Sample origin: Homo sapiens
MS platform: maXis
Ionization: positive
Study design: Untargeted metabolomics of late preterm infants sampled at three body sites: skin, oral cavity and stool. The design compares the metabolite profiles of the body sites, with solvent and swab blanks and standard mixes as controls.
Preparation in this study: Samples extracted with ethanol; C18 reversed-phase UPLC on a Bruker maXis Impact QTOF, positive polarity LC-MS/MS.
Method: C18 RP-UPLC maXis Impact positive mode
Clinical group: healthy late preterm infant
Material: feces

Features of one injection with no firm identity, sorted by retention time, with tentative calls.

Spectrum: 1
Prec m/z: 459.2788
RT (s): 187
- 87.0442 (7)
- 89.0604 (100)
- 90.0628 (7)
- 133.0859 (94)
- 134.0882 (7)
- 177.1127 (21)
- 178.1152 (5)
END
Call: [M+H]+ of C20H42O11, probably decaethylene glycol, OCCOCCOCCOCCOCCOCCOCCOCCOCCOCCO. Class: Organooxygen compounds. Confidence 0.90.
Possible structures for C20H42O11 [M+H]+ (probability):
- decaethylene glycol, OCCOCCOCCOCCOCCOCCOCCOCCOCCOCCO 0.90
- other 0.10
Peak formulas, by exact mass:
- 87.0442 C4H7O2+
- 89.0604 C4H9O2+ (*CCOCCO)
- 133.0859 C6H13O3+ (*CCOCCOCCO)
- 177.1127 C8H17O4+ (*CCOCCOCCOCCO)

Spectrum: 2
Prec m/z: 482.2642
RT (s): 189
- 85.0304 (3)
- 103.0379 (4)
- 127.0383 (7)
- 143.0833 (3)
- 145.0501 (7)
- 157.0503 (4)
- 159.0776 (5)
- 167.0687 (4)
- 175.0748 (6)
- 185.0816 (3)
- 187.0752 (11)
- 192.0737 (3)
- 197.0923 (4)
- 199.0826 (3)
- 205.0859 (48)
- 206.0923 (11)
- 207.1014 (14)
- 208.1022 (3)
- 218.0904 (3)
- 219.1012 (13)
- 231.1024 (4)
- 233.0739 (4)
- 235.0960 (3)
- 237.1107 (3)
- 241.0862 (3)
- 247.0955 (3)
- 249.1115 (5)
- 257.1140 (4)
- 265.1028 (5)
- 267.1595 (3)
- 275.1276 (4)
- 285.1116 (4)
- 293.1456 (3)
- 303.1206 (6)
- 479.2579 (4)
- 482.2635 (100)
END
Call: Ranked ion formulas (unconfirmed): C27H36N3O5+ (score 0.20, explains 89%). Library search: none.

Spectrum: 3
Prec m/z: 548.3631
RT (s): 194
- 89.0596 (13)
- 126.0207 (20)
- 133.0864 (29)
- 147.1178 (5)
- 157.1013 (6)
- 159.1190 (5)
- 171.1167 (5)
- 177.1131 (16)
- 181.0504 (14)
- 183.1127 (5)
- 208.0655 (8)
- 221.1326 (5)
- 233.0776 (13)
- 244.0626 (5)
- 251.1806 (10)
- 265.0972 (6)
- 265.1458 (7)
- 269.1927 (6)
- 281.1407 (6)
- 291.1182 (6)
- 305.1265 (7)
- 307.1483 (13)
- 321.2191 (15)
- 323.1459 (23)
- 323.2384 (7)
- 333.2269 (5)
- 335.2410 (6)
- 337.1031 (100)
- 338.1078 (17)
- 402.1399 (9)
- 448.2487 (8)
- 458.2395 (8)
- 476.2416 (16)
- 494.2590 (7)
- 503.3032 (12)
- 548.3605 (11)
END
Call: The ion is C24H54NO12+. A better scan would help confirm this. Some main peaks are unassigned, so the spectrum may be mixed.
